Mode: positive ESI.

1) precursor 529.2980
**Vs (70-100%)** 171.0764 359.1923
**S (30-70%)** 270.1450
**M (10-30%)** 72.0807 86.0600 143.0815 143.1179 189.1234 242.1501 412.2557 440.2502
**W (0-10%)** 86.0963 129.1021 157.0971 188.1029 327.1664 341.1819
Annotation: C23H41N6O8+; most likely C23H40N6O8 as [M+H]+. No structure assigned. Class: Carboxylic acids and derivatives. Retention 182 s.
Peak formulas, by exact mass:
440.2502 = C20H34N5O6+ (C3H7NO2 lost)
412.2557 = C19H34N5O5+
359.1923 = C15H27N4O6+
341.1819 = C15H25N4O5+
327.1664 = C14H23N4O5+
270.1450 = C12H20N3O4+
242.1501 = C11H20N3O3+
189.1234 = C8H17N2O3+
188.1029 = C7H14N3O3+
171.0764 = C7H11N2O3+
157.0971 = C7H13N2O2+
143.1179 = C7H15N2O+
143.0815 = C6H11N2O2+
129.1021 = C6H13N2O+
86.0963 = C5H12N+
86.0600 = C4H8NO+
72.0807 = C4H10N+

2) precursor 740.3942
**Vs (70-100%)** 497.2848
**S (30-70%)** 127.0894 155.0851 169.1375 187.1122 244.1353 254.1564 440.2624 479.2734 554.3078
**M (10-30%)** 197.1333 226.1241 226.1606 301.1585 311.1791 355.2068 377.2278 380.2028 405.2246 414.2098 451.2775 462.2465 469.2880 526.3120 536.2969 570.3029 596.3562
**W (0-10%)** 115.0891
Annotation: Unknown. Retention 178 s.

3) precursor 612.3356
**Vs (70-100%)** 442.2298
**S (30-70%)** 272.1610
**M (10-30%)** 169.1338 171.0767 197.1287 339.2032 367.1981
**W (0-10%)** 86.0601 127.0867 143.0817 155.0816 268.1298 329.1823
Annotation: Ion formula probably C27H46N7O9+. Retention 178 s.
Peak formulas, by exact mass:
442.2298 = C19H32N5O7+
367.1981 = C17H27N4O5+
339.2032 = C16H27N4O4+
329.1823 = C14H25N4O5+
197.1287 = C10H17N2O2+
171.0767 = C7H11N2O3+
169.1338 = C9H17N2O+
143.0817 = C6H11N2O2+
86.0601 = C4H8NO+

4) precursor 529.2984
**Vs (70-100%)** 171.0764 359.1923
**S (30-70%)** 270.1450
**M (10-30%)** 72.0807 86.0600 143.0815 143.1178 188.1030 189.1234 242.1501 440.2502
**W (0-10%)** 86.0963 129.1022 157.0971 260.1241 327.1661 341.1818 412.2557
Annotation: C23H41N6O8+; most likely C23H40N6O8 as [M+H]+. No structure assigned. Class: Carboxylic acids and derivatives. Retention 178 s.
Peak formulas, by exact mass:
440.2502 = C20H34N5O6+ (C3H7NO2 lost)
412.2557 = C19H34N5O5+
359.1923 = C15H27N4O6+
341.1818 = C15H25N4O5+
327.1661 = C14H23N4O5+
270.1450 = C12H20N3O4+
260.1241 = C10H18N3O5+
242.1501 = C11H20N3O3+
189.1234 = C8H17N2O3+
188.1030 = C7H14N3O3+
171.0764 = C7H11N2O3+
157.0971 = C7H13N2O2+
143.1178 = C7H15N2O+
143.0815 = C6H11N2O2+
129.1022 = C6H13N2O+
86.0963 = C5H12N+
86.0600 = C4H8NO+
72.0807 = C4H10N+

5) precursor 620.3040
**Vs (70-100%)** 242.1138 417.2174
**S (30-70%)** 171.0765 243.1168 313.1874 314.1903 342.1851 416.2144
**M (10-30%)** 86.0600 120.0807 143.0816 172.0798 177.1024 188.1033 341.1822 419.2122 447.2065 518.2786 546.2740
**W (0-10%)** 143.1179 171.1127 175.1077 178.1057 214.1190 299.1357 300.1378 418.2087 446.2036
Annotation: Ion formula probably C28H42N7O9+. Another ion of the same compound would help confirm this. Retention 178 s.
Peak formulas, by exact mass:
447.2065 = C16H29N7O8+•
446.2036 = C21H28N5O6+
416.2144 = C17H30N5O7+
314.1903 = C23H24N+
313.1874 = C14H25N4O4+
300.1378 = C21H18NO+
299.1357 = C12H19N4O5+
243.1168 = C19H15+
242.1138 = C10H16N3O4+
214.1190 = C9H16N3O3+
188.1033 = C7H14N3O3+
177.1024 = C10H13N2O+
175.1077 = C7H15N2O3+
171.1127 = C8H15N2O2+
171.0765 = C7H11N2O3+
143.1179 = C7H15N2O+
143.0816 = C6H11N2O2+
120.0807 = C8H10N+
86.0600 = C4H8NO+

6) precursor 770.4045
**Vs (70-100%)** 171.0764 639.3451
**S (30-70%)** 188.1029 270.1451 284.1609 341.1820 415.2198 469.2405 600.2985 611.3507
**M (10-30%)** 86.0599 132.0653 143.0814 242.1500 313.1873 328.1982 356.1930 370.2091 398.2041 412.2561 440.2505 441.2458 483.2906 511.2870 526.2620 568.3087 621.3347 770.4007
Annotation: Low-mass fragments fit 171.0764 C7H11N2O3+, 143.0814 C6H11N2O2+, 132.0653 C5H10NO3+, 86.0599 C4H8NO+. Retention 182 s.

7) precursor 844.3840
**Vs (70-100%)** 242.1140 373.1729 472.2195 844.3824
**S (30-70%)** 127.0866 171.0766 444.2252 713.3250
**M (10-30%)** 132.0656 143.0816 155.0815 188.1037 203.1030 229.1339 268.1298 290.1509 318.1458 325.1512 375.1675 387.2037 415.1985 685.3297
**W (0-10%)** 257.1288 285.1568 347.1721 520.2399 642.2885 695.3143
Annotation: Low-mass fragments fit 171.0766 C7H11N2O3+, 143.0816 C6H11N2O2+, 132.0656 C5H10NO3+. Retention 178 s.

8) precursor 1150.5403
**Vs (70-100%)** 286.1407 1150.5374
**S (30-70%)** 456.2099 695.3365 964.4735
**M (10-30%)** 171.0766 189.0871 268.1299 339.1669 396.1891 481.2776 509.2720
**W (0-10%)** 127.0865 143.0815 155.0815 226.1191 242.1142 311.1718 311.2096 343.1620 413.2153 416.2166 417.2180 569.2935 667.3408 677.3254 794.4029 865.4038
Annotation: Low-mass fragments fit 171.0766 C7H11N2O3+, 143.0815 C6H11N2O2+. Retention 180 s.

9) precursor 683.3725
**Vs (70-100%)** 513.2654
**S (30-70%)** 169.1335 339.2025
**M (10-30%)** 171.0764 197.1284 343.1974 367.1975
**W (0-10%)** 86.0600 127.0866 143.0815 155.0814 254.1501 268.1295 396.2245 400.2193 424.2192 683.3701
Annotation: Ion formula probably C30H51N8O10+. Retention 184 s.
Peak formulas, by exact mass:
683.3701 = C30H51N8O10+ precursor
513.2654 = C22H37N6O8+
268.1295 = C12H18N3O4+
254.1501 = C12H20N3O3+
197.1284 = C10H17N2O2+
171.0764 = C7H11N2O3+
169.1335 = C9H17N2O+
143.0815 = C6H11N2O2+
86.0600 = C4H8NO+

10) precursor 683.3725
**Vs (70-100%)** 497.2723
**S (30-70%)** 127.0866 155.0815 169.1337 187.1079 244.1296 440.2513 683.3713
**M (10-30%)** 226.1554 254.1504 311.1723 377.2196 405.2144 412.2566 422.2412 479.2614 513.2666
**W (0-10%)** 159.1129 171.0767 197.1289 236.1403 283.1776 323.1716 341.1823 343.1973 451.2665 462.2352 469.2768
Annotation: C30H51N8O10+; most likely C30H50N8O10 as [M+H]+. No structure assigned. A better scan would help confirm this. Retention 178 s.
Candidates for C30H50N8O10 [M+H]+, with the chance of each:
CC(C)C(N)C(=O)NCC(=O)N1CCCC1C(=O)NC(C(=O)NCC(=O)N1CCCC1C(=O)NC(C(=O)NCC(=O)O)C(C)C)C(C)O (in silico) 0.13
something else 0.87
Peak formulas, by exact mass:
683.3713 = C30H51N8O10+ precursor
513.2666 = C22H37N6O8+
497.2723 = C22H37N6O7+
440.2513 = C20H34N5O6+
422.2412 = C20H32N5O5+
412.2566 = C19H34N5O5+
405.2144 = C20H29N4O5+
377.2196 = C19H29N4O4+
254.1504 = C12H20N3O3+
244.1296 = C10H18N3O4+
236.1403 = C12H18N3O2+
226.1554 = C11H20N3O2+
197.1289 = C10H17N2O2+
187.1079 = C8H15N2O3+
171.0767 = C7H11N2O3+
169.1337 = C9H17N2O+
159.1129 = C7H15N2O2+

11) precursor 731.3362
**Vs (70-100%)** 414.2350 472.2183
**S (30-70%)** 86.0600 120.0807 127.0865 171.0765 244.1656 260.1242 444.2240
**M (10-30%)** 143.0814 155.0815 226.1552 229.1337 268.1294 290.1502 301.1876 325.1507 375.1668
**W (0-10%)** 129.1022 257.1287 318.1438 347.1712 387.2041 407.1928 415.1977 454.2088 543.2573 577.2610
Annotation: Low-mass fragments fit 171.0765 C7H11N2O3+, 143.0814 C6H11N2O2+, 129.1022 C6H13N2O+, 120.0807 C8H10N+, 86.0600 C4H8NO+. Often a marker: 120.0807 (phenylalanine immonium); isomers are possible. Retention 179 s.

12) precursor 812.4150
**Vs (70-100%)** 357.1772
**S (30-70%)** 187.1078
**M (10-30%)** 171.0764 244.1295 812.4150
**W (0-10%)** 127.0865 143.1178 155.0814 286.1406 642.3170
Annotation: Low-mass fragments fit 171.0764 C7H11N2O3+, 143.1178 C7H15N2O+. Retention 185 s.

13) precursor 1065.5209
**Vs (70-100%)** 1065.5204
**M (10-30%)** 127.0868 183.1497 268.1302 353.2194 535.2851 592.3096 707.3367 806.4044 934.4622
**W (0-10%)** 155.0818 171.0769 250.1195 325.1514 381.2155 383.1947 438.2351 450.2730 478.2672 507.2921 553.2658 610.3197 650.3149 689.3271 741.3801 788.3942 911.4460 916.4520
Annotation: Low-mass fragments fit 171.0769 C7H11N2O3+. Retention 186 s.

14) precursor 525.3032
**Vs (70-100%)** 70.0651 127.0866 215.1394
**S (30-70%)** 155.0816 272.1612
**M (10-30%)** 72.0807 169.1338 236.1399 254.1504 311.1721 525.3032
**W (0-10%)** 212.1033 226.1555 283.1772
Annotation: Ion formula probably C24H41N6O7+. Retention 183 s.
Peak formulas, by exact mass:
525.3032 = C24H41N6O7+ precursor
311.1721 = C14H23N4O4+
283.1772 = C13H23N4O3+
272.1612 = C12H22N3O4+
254.1504 = C12H20N3O3+
236.1399 = C12H18N3O2+
226.1555 = C11H20N3O2+
215.1394 = C10H19N2O3+
212.1033 = C9H14N3O3+
169.1338 = C9H17N2O+
72.0807 = C4H10N+
70.0651 = C4H8N+

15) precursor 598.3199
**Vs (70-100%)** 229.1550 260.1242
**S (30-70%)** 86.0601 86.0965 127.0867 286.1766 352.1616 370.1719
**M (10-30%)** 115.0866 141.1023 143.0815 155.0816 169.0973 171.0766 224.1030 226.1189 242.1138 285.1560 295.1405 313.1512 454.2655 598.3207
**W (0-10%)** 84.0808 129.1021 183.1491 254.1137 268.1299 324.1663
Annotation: C26H44N7O9+; most likely C26H43N7O9 as [M+H]+. No structure assigned. A better scan would help confirm this. Retention 185 s.
Peak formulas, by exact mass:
598.3207 = C26H44N7O9+ precursor
454.2655 = C21H36N5O6+
370.1719 = C15H24N5O6+
313.1512 = C13H21N4O5+
295.1405 = C13H19N4O4+
285.1560 = C12H21N4O4+
260.1242 = C10H18N3O5+
254.1137 = C11H16N3O4+
242.1138 = C10H16N3O4+
229.1550 = C11H21N2O3+
226.1189 = C10H16N3O3+
224.1030 = C10H14N3O3+
183.1491 = C10H19N2O+
171.0766 = C7H11N2O3+
169.0973 = C8H13N2O2+
143.0815 = C6H11N2O2+
141.1023 = C7H13N2O+
129.1021 = C6H13N2O+
115.0866 = C5H11N2O+
86.0965 = C5H12N+
86.0601 = C4H8NO+
84.0808 = C5H10N+

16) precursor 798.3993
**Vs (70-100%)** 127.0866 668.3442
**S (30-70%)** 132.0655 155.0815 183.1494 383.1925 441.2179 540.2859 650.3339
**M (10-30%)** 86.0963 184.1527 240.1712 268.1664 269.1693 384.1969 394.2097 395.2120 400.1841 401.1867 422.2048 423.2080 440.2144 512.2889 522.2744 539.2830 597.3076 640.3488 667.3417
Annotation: Low-mass fragments fit 132.0655 C5H10NO3+, 86.0963 C5H12N+. Often a marker: 86.0963 (leucine or isoleucine immonium); isomers are possible. Retention 182 s.

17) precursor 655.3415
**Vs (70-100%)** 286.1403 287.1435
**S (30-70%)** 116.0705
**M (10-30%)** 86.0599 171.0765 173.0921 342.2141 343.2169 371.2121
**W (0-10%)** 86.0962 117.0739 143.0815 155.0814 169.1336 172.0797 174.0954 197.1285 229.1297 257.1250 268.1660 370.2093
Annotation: C28H47N8O10+; most likely C28H46N8O10 as [M+H]+. No structure assigned. Retention 177 s.
Peak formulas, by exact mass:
370.2093 = C16H28N5O5+
343.2169 = C24H27N2+
342.2141 = C15H28N5O4+
268.1660 = C13H22N3O3+
229.1297 = C9H17N4O3+
197.1285 = C10H17N2O2+
173.0921 = C7H13N2O3+
171.0765 = C7H11N2O3+
169.1336 = C9H17N2O+
143.0815 = C6H11N2O2+
116.0705 = C5H10NO2+
86.0962 = C5H12N+
86.0599 = C4H8NO+

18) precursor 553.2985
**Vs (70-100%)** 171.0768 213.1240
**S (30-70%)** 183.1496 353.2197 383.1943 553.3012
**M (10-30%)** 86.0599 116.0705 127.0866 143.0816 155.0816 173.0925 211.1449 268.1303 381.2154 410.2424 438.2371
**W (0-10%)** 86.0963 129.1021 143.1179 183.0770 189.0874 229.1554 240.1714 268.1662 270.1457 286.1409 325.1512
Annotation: C25H41N6O8+; most likely C25H40N6O8 as [M+H]+. No structure assigned. Class: Polypeptides. A better scan would help confirm this. Retention 176 s.
Candidates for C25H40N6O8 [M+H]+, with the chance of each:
CCC(C)C(NC(=O)C1CCCN1C(=O)CNC(=O)C1CC(O)CN1C(=O)C1CCCN1C(=O)CN)C(=O)O (in silico) 0.08
CC(C)CC(NC(=O)C1CCCN1C(=O)CNC(=O)C1CC(O)CN1C(=O)C1CCCN1C(=O)CN)C(=O)O (in silico) 0.03
something else 0.89
Peak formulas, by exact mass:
553.3012 = C25H41N6O8+ precursor
381.2154 = C20H31NO6+•
325.1512 = C14H21N4O5+
270.1457 = C12H20N3O4+
268.1662 = C13H22N3O3+
268.1303 = C12H18N3O4+
240.1714 = C12H22N3O2+
229.1554 = C11H21N2O3+
213.1240 = C10H17N2O3+
211.1449 = C11H19N2O2+
189.0874 = C7H13N2O4+
183.1496 = C10H19N2O+
183.0770 = C8H11N2O3+
173.0925 = C7H13N2O3+
171.0768 = C7H11N2O3+
143.1179 = C7H15N2O+
143.0816 = C6H11N2O2+
129.1021 = C6H13N2O+
116.0705 = C5H10NO2+
86.0963 = C5H12N+
86.0599 = C4H8NO+

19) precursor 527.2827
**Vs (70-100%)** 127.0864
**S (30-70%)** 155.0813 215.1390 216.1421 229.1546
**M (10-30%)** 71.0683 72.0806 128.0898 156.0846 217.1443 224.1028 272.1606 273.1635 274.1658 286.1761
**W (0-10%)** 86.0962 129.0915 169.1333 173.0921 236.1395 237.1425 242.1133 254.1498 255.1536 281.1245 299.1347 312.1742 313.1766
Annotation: Ion formula probably C23H39N6O8+. Retention 183 s.
Peak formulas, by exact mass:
313.1766 = C15H25N2O5+
299.1347 = C12H19N4O5+
286.1761 = C13H24N3O4+
272.1606 = C12H22N3O4+
254.1498 = C12H20N3O3+
242.1133 = C10H16N3O4+
236.1395 = C12H18N3O2+
229.1546 = C11H21N2O3+
224.1028 = C10H14N3O3+
215.1390 = C10H19N2O3+
173.0921 = C7H13N2O3+
169.1333 = C9H17N2O+
86.0962 = C5H12N+
72.0806 = C4H10N+

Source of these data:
Organism: Burkholderia
Instrument: Orbitrap ID-X
Run details: medium: 2S4G; method: Orbitrap ID-X LC-MS/MS; extract: XAD resin
Dataset: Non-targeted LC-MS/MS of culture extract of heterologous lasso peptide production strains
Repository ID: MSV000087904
